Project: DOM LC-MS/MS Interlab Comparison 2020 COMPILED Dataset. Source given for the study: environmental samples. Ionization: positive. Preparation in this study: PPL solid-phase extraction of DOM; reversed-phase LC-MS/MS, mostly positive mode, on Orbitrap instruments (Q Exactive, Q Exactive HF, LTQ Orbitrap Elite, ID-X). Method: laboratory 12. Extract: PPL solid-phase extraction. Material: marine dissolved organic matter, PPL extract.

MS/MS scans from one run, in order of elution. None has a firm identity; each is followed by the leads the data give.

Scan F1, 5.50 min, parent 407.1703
Big peaks, 30-100% | 83.050 [C5H7O+]	109.066 [C7H9O+]	191.107 [C12H15O2+]	227.108 [C15H15O2+]	241.123 [C16H17O2+]	283.134 [C18H19O3+]	301.145 [C18H21O4+]	315.124 [C18H19O5+ loss of C3H8O3]	329.142	343.155 [C20H23O5+ loss of CH2O2 + H2O]	375.150	389.164	407.173 [precursor]
Mid-size peaks, 10-30% | 133.102
C21H27O8+; most likely C21H26O8 as [M+H]+. No structure assigned.
Candidates for C21H26O8 [M+H]+, with the chance of each: 0.19 Ailantinol A, COC(=O)C(C)C1CC(=O)OC2CC3C(C)=CC(=O)C(O)C3(C)C3C(=O)OCC213 | 0.03 C=C1C(O)C2(O)OCC34C(CC5C(C)=CC(=O)C(O)C5(C)C23)OC(=O)C(OC)C14 | 0.78 not listed

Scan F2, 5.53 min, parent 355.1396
Big peaks, 30-100% | 117.055 [C5H9O3+]	158.073 [C11H10O+•]
Mid-size peaks, 10-30% | 59.050 [C3H7O+]	159.081 [C11H11O+]	236.991	297.012
Small peaks, 0-10% | 58.066	95.086 [C7H11+]	161.081 [C7H13O4+]	161.096 [C11H13O+]	189.091 [C12H13O2+]	218.094	228.986	231.102 [C14H15O3+]
C17H23O8+; most likely C17H22O8 as [M+H]+. No structure assigned. This scan alone may not settle the call.

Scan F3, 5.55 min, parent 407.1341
Big peaks, 30-100% | 95.050 [C6H7O+]	105.071 [C8H9+]	107.086 [C8H11+]	109.066 [C7H9O+]	255.103 [C16H15O3+]	269.118 [C17H17O3+]	301.109	301.145 [C18H21O4+]	329.141 [C19H21O5+ loss of CH2O4]	347.154	375.154	389.167	390.156	407.138 [precursor]
C20H23O9+; most likely C20H22O9 as [M+H]+. No structure assigned.
